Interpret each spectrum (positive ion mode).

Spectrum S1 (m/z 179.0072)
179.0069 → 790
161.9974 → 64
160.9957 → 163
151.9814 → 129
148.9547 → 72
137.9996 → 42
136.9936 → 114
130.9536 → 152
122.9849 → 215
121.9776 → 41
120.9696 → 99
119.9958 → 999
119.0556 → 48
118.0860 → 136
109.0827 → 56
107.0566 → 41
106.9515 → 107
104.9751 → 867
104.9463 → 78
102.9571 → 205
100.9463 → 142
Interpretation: Neutral losses: H2O to 160.9957. Observed at 0.3 min.

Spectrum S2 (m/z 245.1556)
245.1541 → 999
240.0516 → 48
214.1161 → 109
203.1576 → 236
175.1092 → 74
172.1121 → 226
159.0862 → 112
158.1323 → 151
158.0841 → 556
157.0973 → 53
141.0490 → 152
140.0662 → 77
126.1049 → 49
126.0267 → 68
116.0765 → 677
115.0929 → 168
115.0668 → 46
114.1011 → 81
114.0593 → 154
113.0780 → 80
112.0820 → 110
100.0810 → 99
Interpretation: Unassigned. Observed at 0.4 min.

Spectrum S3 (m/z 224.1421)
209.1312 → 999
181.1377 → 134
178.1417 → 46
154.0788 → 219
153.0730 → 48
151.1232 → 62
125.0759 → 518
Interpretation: Neutral losses: HNCO to 181.1377. Observed at 0.4 min.

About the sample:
Source given for the study: animalia
Mass spectrometer: maXis
Preparation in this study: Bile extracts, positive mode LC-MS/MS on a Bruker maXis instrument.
Method: positive mode LC-MS/MS, maXis
Material: bile
Project: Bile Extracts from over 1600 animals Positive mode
Tags: Bile Acids, Animals, Bile Salts
